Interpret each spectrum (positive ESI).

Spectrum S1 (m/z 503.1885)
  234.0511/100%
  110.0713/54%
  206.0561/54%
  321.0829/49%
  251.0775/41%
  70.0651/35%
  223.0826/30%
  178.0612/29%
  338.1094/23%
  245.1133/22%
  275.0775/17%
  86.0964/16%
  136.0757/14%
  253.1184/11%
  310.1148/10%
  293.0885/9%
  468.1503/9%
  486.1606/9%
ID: Best ion formula, uncertain: C22H27N6O8+. Eluted at 2.8 min.
Peak formulas, by exact mass: 70.0651 = C4H8N+; 86.0964 = C5H12N+; 110.0713 = C5H8N3+; 136.0757 = C8H10NO+; 178.0612 = C8H8N3O2+; 206.0561 = C9H8N3O3+; 223.0826 = C9H11N4O3+; 234.0511 = C10H8N3O4+; 251.0775 = C10H11N4O4+; 275.0775 = C12H11N4O4+; 293.0885 = C12H13N4O5+; 310.1148 = C12H16N5O5+; 321.0829 = C13H13N4O6+; 338.1094 = C13H16N5O6+; 468.1503 = C22H22N5O7+; 486.1606 = C22H24N5O8+

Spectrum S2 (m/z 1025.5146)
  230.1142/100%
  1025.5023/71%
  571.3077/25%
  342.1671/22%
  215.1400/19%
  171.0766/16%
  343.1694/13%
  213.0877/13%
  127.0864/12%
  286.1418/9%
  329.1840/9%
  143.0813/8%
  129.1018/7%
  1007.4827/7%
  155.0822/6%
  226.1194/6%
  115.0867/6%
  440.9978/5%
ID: Low-mass fragments fit 171.0766 C7H11N2O3+, 143.0813 C6H11N2O2+, 127.0864 C6H11N2O+, 115.0867 C5H11N2O+. Eluted at 2.9 min.

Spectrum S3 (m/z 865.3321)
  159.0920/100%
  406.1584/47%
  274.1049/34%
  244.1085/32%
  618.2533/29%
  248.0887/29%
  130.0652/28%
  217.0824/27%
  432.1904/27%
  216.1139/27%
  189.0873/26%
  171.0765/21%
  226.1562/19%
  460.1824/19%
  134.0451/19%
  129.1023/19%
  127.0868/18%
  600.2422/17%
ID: Low-mass fragments fit 171.0765 C7H11N2O3+, 159.0920 C10H11N2+, 130.0652 C9H8N+, 129.1023 C6H13N2O+, 127.0868 C6H11N2O+. Possible markers: 159.0920 (tryptophan immonium), 130.0652 (indole methylene). Eluted at 2.8 min.

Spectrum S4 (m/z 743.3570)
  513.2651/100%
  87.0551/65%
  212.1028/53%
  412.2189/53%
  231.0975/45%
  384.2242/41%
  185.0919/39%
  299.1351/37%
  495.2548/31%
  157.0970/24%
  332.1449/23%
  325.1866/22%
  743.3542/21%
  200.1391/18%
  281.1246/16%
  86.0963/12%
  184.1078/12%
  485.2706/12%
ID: Formula candidates: C30H55N4O17+ 0.17. Low-mass fragments fit 157.0970 C7H13N2O2+, 87.0551 C3H7N2O+, 86.0963 C5H12N+. Eluted at 2.7 min.

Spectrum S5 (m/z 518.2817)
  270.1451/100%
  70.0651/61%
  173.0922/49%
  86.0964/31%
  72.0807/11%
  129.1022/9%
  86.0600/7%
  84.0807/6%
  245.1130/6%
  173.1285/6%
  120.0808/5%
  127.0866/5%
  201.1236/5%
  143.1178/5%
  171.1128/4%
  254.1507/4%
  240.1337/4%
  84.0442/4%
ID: Ion formula C22H40N5O9+; adduct and structure open. Class: Carboxylic acids and derivatives. This scan alone may not settle the call. Eluted at 2.9 min.
Peak formulas, by exact mass: 70.0651 = C4H8N+; 72.0807 = C4H10N+; 84.0807 = C5H10N+; 86.0600 = C4H8NO+; 86.0964 = C5H12N+; 120.0808 = C8H10N+; 127.0866 = C6H11N2O+; 129.1022 = C6H13N2O+; 143.1178 = C7H15N2O+; 173.0922 = C7H13N2O3+; 173.1285 = C8H17N2O2+; 201.1236 = C9H17N2O3+; 245.1130 = C10H17N2O5+; 270.1451 = C12H20N3O4+

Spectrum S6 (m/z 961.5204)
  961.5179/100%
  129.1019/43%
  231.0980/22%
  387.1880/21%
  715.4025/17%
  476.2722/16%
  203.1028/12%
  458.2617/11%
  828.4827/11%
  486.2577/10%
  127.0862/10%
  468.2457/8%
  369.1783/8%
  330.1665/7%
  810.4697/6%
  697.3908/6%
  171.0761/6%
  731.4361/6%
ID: Low-mass fragments fit 171.0761 C7H11N2O3+. Eluted at 2.9 min.

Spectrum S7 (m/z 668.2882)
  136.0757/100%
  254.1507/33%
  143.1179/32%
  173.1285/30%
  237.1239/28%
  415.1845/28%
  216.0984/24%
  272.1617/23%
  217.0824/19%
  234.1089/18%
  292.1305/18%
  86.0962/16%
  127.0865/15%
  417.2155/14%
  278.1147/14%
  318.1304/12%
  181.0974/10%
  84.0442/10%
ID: Low-mass fragments fit 173.1285 C8H17N2O2+, 143.1179 C7H15N2O+, 136.0757 C8H10NO+, 127.0865 C6H11N2O+, 86.0962 C5H12N+, 84.0442 C4H6NO+. Possible markers: 136.0757 (tyrosine immonium), 86.0962 (leucine or isoleucine immonium). Eluted at 2.6 min.

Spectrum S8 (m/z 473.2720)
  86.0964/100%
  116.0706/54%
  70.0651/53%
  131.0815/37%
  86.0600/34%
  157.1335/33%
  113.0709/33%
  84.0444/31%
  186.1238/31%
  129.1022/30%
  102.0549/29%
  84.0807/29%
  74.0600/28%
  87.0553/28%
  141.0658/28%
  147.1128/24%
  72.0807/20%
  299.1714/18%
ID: Formula candidates: C20H37N6O7+ 0.18. Low-mass fragments fit 157.1335 C8H17N2O+, 147.1128 C6H15N2O2+, 141.0658 C6H9N2O2+, 131.0815 C5H11N2O2+, 129.1022 C6H13N2O+, 116.0706 C5H10NO2+, 113.0709 C5H9N2O+, 102.0549 C4H8NO2+, 87.0553 C3H7N2O+, 86.0964 C5H12N+, 86.0600 C4H8NO+, 84.0807 C5H10N+, 84.0444 C4H6NO+, 74.0600 C3H8NO+, 72.0807 C4H10N+, 70.0651 C4H8N+. Possible markers: 86.0964 (leucine or isoleucine immonium), 84.0807 (lysine or pipecolate immonium), 84.0444 (glutamate or glutamine fragment). Eluted at 2.9 min.

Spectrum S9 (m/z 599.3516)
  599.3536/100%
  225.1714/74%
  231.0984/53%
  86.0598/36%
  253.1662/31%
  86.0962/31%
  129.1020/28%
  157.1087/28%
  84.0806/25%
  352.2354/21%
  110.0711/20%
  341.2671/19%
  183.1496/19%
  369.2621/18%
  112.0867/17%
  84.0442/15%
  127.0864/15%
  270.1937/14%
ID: Formula candidates: C26H47N8O8+ 0.11. Low-mass fragments fit 127.0864 C6H11N2O+, 112.0867 C5H10N3+, 110.0711 C5H8N3+, 86.0962 C5H12N+, 86.0598 C4H8NO+, 84.0806 C5H10N+, 84.0442 C4H6NO+. Possible markers: 110.0711 (histidine immonium), 86.0962 (leucine or isoleucine immonium), 84.0806 (lysine or pipecolate immonium). Eluted at 2.5 min.

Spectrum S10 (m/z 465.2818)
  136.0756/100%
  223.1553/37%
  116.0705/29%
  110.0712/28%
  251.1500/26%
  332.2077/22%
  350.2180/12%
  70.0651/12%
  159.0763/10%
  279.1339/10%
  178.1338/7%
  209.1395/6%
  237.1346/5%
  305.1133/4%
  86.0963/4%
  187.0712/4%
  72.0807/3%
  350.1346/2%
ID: Likely formula C22H36N6O5 ([M+H]+, ion C22H37N6O5+). This scan alone may not settle the call. Eluted at 2.6 min.
Peak formulas, by exact mass: 70.0651 = C4H8N+; 86.0963 = C5H12N+; 110.0712 = C5H8N3+; 116.0705 = C5H10NO2+; 136.0756 = C8H10NO+; 159.0763 = C6H11N2O3+; 178.1338 = C10H16N3+; 209.1395 = C10H17N4O+; 223.1553 = C11H19N4O+; 237.1346 = C11H17N4O2+; 251.1500 = C12H19N4O2+; 279.1339 = C14H19N2O4+; 305.1133 = C15H17N2O5+; 332.2077 = C17H26N5O2+; 350.2180 = C17H28N5O3+

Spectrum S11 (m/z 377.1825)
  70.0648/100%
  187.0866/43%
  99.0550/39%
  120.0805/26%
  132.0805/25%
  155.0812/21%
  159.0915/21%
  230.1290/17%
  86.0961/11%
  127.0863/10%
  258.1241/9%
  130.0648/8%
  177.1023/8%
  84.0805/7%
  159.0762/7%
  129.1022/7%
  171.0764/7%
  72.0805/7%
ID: Best ion formula, uncertain: C18H25N4O5+. This ion alone may not settle the call. Eluted at 2.8 min.
Peak formulas, by exact mass: 70.0648 = C4H8N+; 72.0805 = C4H10N+; 84.0805 = C5H10N+; 86.0961 = C5H12N+; 99.0550 = C4H7N2O+; 120.0805 = C8H10N+; 127.0863 = C6H11N2O+; 129.1022 = C6H13N2O+; 130.0648 = C9H8N+; 132.0805 = C9H10N+; 155.0812 = C7H11N2O2+; 159.0762 = C6H11N2O3+; 159.0915 = C10H11N2+; 171.0764 = C7H11N2O3+; 177.1023 = C10H13N2O+; 187.0866 = C11H11N2O+; 230.1290 = C13H16N3O+; 258.1241 = C14H16N3O2+

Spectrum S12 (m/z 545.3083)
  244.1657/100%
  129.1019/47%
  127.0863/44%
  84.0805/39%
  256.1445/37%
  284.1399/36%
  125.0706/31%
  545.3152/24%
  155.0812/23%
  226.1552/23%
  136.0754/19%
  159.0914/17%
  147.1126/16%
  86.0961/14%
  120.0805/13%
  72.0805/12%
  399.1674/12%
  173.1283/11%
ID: Best ion formula, uncertain: C27H41N6O6+. Eluted at 2.6 min.
Peak formulas, by exact mass: 72.0805 = C4H10N+; 84.0805 = C5H10N+; 86.0961 = C5H12N+; 120.0805 = C8H10N+; 125.0706 = C6H9N2O+; 127.0863 = C6H11N2O+; 129.1019 = C6H13N2O+; 136.0754 = C8H10NO+; 147.1126 = C6H15N2O2+; 155.0812 = C7H11N2O2+; 159.0914 = C10H11N2+; 173.1283 = C8H17N2O2+; 226.1552 = C11H20N3O2+; 244.1657 = C11H22N3O3+; 256.1445 = C15H18N3O+; 284.1399 = C16H18N3O2+

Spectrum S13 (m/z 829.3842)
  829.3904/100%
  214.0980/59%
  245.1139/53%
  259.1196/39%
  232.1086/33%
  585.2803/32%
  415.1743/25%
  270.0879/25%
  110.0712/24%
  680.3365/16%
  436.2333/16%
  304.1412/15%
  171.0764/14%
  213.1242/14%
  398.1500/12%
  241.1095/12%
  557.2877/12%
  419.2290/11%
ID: Low-mass fragments fit 171.0764 C7H11N2O3+, 110.0712 C5H8N3+. Possible markers: 110.0712 (histidine immonium). Eluted at 2.5 min.

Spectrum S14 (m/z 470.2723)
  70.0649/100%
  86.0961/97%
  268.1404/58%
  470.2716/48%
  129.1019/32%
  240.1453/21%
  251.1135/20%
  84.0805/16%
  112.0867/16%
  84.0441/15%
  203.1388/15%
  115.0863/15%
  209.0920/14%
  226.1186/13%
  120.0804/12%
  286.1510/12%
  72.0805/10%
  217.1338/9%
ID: Likely formula C20H35N7O6 ([M+H]+, ion C20H36N7O6+). Class: Polypeptides. Eluted at 2.5 min.
Peak formulas, by exact mass: 70.0649 = C4H8N+; 72.0805 = C4H10N+; 84.0441 = C4H6NO+; 84.0805 = C5H10N+; 86.0961 = C5H12N+; 112.0867 = C5H10N3+; 115.0863 = C5H11N2O+; 120.0804 = C8H10N+; 129.1019 = C6H13N2O+; 203.1388 = C9H19N2O3+; 209.0920 = C10H13N2O3+; 217.1338 = C13H17N2O+; 226.1186 = C10H16N3O3+; 240.1453 = C10H18N5O2+; 251.1135 = C11H15N4O3+; 268.1404 = C11H18N5O3+; 286.1510 = C11H20N5O4+; 470.2716 = C20H36N7O6+ (precursor)

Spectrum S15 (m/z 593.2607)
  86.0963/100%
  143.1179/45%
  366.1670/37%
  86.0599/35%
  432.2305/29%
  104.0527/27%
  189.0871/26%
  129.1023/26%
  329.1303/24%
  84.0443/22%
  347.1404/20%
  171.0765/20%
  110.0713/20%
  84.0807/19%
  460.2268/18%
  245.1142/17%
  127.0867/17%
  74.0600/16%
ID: Low-mass fragments fit 171.0765 C7H11N2O3+, 143.1179 C7H15N2O+, 129.1023 C6H13N2O+, 127.0867 C6H11N2O+, 110.0713 C5H8N3+, 86.0963 C5H12N+, 86.0599 C4H8NO+, 84.0807 C5H10N+, 84.0443 C4H6NO+, 74.0600 C3H8NO+. Possible markers: 110.0713 (histidine immonium), 86.0963 (leucine or isoleucine immonium), 84.0807 (lysine or pipecolate immonium). Eluted at 2.7 min.

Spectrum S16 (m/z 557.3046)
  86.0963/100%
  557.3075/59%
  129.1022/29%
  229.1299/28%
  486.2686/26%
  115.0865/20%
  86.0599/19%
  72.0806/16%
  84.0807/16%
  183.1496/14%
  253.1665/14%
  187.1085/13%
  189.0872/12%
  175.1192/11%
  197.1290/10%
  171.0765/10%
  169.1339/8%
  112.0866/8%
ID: Low-mass fragments fit 171.0765 C7H11N2O3+, 169.1339 C9H17N2O+, 129.1022 C6H13N2O+, 115.0865 C5H11N2O+, 112.0866 C5H10N3+, 86.0963 C5H12N+, 86.0599 C4H8NO+, 84.0807 C5H10N+, 72.0806 C4H10N+. Possible markers: 86.0963 (leucine or isoleucine immonium), 84.0807 (lysine or pipecolate immonium). Eluted at 2.7 min.

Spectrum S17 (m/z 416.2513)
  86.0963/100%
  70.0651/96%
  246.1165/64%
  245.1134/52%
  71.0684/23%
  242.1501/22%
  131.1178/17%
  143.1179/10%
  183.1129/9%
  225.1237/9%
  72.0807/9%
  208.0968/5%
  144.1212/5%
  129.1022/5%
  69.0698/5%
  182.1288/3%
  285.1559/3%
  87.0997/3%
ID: Best ion formula, uncertain: C18H34N5O6+. Eluted at 2.7 min.
Peak formulas, by exact mass: 69.0698 = C5H9+; 70.0651 = C4H8N+; 72.0807 = C4H10N+; 86.0963 = C5H12N+; 129.1022 = C6H13N2O+; 131.1178 = C6H15N2O+; 143.1179 = C7H15N2O+; 183.1129 = C9H15N2O2+; 208.0968 = C11H14NO3+; 225.1237 = C11H17N2O3+; 242.1501 = C11H20N3O3+; 245.1134 = C10H17N2O5+

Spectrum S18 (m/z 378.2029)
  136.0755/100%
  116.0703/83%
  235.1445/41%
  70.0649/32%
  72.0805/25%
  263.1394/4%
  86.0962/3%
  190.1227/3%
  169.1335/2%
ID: [M+H]+ of C19H27N3O5; a weak lead is Tyr-Val-Pro, CC(C)C(NC(=O)C(N)Cc1ccc(O)cc1)C(=O)N1CCCC1C(=O)O or something close to it. Eluted at 2.6 min.
Peak formulas, by exact mass: 70.0649 = C4H8N+; 72.0805 = C4H10N+; 116.0703 = C5H10NO2+; 136.0755 = C8H10NO+; 235.1445 = C13H19N2O2+
Structure candidates for C19H27N3O5 [M+H]+, most likely first: Val-Tyr-Pro, CC(C)C(N)C(=O)NC(Cc1ccc(O)cc1)C(=O)N1CCCC1C(=O)O 0.27; Tyr-Val-Pro, CC(C)C(NC(=O)C(N)Cc1ccc(O)cc1)C(=O)N1CCCC1C(=O)O 0.20; something else 0.53

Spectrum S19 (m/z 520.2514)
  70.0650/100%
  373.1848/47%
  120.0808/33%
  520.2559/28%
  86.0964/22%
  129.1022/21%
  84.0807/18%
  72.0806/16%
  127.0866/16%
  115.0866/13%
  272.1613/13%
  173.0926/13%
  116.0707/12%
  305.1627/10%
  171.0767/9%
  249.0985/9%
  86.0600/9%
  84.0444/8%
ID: Formula candidates: C22H38N3O11+ 0.19. Low-mass fragments fit 171.0767 C7H11N2O3+, 129.1022 C6H13N2O+, 127.0866 C6H11N2O+, 120.0808 C8H10N+, 116.0707 C5H10NO2+, 115.0866 C5H11N2O+, 86.0964 C5H12N+, 86.0600 C4H8NO+, 84.0807 C5H10N+, 84.0444 C4H6NO+, 72.0806 C4H10N+, 70.0650 C4H8N+. Possible markers: 120.0808 (phenylalanine immonium), 86.0964 (leucine or isoleucine immonium), 84.0807 (lysine or pipecolate immonium). Eluted at 2.8 min.

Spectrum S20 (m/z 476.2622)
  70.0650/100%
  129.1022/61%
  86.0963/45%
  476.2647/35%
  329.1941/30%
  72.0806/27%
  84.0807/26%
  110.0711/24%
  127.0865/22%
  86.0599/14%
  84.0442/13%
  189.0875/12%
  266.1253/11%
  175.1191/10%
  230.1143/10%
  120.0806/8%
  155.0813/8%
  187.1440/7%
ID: Low-mass fragments fit 155.0813 C7H11N2O2+, 129.1022 C6H13N2O+, 127.0865 C6H11N2O+, 120.0806 C8H10N+, 110.0711 C5H8N3+, 86.0963 C5H12N+, 86.0599 C4H8NO+, 84.0807 C5H10N+, 84.0442 C4H6NO+, 72.0806 C4H10N+, 70.0650 C4H8N+. Possible markers: 110.0711 (histidine immonium), 86.0963 (leucine or isoleucine immonium), 84.0807 (lysine or pipecolate immonium). Eluted at 2.5 min.

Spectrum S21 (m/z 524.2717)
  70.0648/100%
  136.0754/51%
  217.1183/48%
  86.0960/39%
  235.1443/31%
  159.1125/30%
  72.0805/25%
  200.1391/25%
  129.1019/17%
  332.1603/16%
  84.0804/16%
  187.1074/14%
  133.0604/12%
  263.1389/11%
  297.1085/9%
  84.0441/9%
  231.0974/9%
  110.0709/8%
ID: Best ion formula, uncertain: C24H38N5O8+. Eluted at 2.8 min.
Peak formulas, by exact mass: 70.0648 = C4H8N+; 72.0805 = C4H10N+; 84.0441 = C4H6NO+; 84.0804 = C5H10N+; 86.0960 = C5H12N+; 110.0709 = C5H8N3+; 129.1019 = C6H13N2O+; 133.0604 = C4H9N2O3+; 136.0754 = C8H10NO+; 159.1125 = C7H15N2O2+; 187.1074 = C8H15N2O3+; 200.1391 = C9H18N3O2+; 217.1183 = C9H17N2O4+; 231.0974 = C9H15N2O5+; 235.1443 = C13H19N2O2+; 263.1389 = C14H19N2O3+; 297.1085 = C13H17N2O6+; 332.1603 = C17H22N3O4+

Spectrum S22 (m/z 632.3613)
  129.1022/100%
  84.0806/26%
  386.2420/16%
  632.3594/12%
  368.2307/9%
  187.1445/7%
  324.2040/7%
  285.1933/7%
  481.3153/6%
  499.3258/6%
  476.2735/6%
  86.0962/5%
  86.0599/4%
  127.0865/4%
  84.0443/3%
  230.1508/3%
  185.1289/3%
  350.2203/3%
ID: Low-mass fragments fit 129.1022 C6H13N2O+, 86.0962 C5H12N+, 84.0806 C5H10N+. Possible markers: 84.0806 (lysine or pipecolate immonium). Eluted at 2.6 min.

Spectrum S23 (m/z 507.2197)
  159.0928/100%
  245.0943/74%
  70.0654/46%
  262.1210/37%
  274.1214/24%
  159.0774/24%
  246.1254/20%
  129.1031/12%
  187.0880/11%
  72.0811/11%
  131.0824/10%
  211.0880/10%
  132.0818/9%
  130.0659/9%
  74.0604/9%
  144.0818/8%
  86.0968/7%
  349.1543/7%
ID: Low-mass fragments fit 86.0968 C5H12N+, 74.0604 C3H8NO+, 72.0811 C4H10N+, 70.0654 C4H8N+. Possible markers: 70.0654 (proline immonium). Eluted at 2.7 min.

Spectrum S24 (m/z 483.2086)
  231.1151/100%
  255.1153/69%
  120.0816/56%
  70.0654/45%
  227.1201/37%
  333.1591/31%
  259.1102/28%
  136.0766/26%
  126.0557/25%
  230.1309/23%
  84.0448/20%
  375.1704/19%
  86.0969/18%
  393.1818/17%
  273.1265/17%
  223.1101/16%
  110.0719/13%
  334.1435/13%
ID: Low-mass fragments fit 86.0969 C5H12N+, 84.0448 C4H6NO+, 70.0654 C4H8N+. Possible markers: 86.0969 (leucine or isoleucine immonium), 84.0448 (glutamate or glutamine fragment), 70.0654 (proline immonium). Eluted at 2.5 min.

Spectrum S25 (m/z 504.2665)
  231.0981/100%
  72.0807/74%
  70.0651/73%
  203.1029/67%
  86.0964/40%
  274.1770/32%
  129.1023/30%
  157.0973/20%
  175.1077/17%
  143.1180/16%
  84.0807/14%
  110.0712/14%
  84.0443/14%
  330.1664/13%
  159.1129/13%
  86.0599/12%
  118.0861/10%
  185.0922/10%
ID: Best ion formula, uncertain: C21H38N5O9+. Eluted at 2.8 min.
Peak formulas, by exact mass: 70.0651 = C4H8N+; 72.0807 = C4H10N+; 84.0443 = C4H6NO+; 84.0807 = C5H10N+; 86.0599 = C4H8NO+; 86.0964 = C5H12N+; 110.0712 = C5H8N3+; 118.0861 = C5H12NO2+; 129.1023 = C6H13N2O+; 143.1180 = C7H15N2O+; 157.0973 = C7H13N2O2+; 159.1129 = C7H15N2O2+; 175.1077 = C7H15N2O3+; 185.0922 = C8H13N2O3+; 203.1029 = C8H15N2O4+; 231.0981 = C9H15N2O5+; 274.1770 = C12H24N3O4+; 330.1664 = C14H24N3O6+

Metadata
Sample origin: Burkholderia
MS platform: Orbitrap ID-X
Study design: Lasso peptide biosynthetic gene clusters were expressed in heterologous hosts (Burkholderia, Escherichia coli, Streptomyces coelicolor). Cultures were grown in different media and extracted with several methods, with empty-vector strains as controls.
Extract: XAD resin
Medium: M20
Method: Orbitrap ID-X LC-MS/MS
Title: Non-targeted LC-MS/MS of culture extract of heterologous lasso peptide production strains
